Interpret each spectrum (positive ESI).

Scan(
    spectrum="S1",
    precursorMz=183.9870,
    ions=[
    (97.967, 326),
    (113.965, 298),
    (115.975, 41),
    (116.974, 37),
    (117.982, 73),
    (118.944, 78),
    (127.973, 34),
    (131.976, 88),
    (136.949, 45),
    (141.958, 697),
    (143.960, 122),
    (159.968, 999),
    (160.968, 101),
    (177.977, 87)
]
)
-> Reads as inorganic or metal-containing ion. (p = 0.80). RT = 20 s

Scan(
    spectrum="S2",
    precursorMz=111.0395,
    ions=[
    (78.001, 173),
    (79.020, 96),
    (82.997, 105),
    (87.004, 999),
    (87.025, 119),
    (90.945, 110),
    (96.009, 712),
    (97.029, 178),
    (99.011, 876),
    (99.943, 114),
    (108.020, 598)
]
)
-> Unassigned. RT = 149 s

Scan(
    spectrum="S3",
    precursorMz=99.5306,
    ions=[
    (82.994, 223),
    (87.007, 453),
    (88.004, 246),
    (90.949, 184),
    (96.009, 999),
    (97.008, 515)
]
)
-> No annotation. RT = 172 s

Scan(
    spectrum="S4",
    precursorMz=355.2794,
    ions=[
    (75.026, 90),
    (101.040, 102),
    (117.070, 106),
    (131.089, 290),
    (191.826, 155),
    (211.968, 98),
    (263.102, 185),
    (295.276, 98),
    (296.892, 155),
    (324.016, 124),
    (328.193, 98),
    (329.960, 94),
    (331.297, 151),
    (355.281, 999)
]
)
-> No confident match or formula. RT = 380 s

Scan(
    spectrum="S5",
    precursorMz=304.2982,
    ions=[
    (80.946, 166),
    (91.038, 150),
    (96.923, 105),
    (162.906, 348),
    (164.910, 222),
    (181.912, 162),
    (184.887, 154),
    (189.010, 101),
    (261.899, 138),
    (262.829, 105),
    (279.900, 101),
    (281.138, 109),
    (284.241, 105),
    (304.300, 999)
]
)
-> Best ion formula, uncertain: C21H38N+. This scan alone may not settle the call. Some main peaks are unassigned, so the spectrum may be mixed. RT = 727 s

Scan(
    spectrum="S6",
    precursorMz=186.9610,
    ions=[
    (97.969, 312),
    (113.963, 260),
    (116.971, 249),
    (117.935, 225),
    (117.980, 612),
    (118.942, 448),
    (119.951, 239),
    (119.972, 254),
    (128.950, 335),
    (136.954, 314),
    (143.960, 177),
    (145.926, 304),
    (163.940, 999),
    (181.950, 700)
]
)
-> Reads as inorganic or metal-containing ion. (p = 0.80). RT = 899 s

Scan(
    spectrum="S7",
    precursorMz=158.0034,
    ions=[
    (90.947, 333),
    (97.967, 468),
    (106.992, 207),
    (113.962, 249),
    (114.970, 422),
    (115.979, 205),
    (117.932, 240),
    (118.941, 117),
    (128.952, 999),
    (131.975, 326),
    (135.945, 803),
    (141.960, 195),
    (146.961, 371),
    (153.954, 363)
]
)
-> Reads as inorganic or metal-containing ion. (p = 0.80). RT = 901 s

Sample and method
Acquired on: maXis
Sample metadata: run type: blank
Study: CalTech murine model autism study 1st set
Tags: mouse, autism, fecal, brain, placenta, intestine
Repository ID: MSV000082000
